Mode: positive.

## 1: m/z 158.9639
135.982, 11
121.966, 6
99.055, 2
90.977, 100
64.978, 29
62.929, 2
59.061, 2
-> Likely inorganic or metal-containing ion. Confidence 0.80. Observed at 769 s.

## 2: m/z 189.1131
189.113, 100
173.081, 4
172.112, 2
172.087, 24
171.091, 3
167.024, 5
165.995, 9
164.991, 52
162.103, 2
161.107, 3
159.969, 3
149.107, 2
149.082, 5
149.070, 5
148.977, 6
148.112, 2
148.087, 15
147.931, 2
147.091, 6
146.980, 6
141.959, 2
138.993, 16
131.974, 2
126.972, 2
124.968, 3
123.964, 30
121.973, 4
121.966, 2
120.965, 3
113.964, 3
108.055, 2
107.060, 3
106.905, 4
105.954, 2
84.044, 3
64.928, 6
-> Ion formula C10H13N4+; adduct and structure open. This scan alone may not settle the call. Observed at 769 s.

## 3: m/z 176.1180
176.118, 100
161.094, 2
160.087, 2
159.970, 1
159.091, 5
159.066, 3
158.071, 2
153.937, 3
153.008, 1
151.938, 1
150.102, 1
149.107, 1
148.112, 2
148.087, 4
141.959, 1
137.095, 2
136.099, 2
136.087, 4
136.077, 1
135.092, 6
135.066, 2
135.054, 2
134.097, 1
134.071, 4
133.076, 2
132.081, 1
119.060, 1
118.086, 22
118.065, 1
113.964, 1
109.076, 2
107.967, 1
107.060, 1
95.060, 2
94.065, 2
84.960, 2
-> Tentative composition C10H14N3+. Observed at 770 s.

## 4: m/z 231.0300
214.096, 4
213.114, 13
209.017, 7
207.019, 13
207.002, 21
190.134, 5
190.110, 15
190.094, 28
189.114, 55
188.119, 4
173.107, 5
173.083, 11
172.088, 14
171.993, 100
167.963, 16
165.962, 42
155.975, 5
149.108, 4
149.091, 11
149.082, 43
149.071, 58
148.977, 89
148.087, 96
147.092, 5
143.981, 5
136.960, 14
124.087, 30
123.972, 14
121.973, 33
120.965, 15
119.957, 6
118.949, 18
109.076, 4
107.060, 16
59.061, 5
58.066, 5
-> Likely iron adduct ion: FeC6H13N3O3+. This scan alone may not settle the call. Confidence 0.70. Observed at 770 s.

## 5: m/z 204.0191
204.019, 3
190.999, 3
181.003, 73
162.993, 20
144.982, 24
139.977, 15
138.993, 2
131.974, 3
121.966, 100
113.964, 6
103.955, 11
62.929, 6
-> Likely metal adduct ion. Confidence 0.71. Observed at 769 s.

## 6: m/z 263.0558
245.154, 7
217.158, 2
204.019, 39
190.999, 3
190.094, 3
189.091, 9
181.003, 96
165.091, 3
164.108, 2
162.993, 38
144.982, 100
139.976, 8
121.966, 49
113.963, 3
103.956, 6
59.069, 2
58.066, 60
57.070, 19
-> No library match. Formula: undetermined. Observed at 770 s.

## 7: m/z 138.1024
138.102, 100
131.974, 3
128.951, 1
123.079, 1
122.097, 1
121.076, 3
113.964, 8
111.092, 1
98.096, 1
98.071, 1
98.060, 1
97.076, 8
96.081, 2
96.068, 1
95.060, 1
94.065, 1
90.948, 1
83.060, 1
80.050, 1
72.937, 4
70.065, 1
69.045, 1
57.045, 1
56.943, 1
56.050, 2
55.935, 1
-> Ion formula C7H12N3+; adduct and structure open. Observed at 769 s.

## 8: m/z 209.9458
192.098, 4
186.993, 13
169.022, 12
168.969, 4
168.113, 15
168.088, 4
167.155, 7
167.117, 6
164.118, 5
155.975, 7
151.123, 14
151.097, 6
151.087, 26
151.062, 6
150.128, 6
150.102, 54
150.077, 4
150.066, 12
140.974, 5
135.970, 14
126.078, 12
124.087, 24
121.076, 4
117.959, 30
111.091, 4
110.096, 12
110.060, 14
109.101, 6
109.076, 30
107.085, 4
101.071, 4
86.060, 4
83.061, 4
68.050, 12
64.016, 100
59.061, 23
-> Likely inorganic or metal-containing ion. This scan alone may not settle the call. Confidence 0.78. Observed at 769 s.

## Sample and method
Organism: Homo sapiens
Mass spectrometer: Q Exactive
Preparation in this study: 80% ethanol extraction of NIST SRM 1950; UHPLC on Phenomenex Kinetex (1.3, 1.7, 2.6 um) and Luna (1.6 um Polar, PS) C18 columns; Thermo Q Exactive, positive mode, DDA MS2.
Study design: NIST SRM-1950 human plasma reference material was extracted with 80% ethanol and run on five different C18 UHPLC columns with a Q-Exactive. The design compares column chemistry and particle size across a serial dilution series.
Run details: extract: 80% ethanol; material: serum (NIST SRM 1950); dose: dilution factor 5; method: Kinetex 1.7 um C18
Title: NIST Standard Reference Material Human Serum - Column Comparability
Keywords: GNPS, NIST, Serum, Chromatography
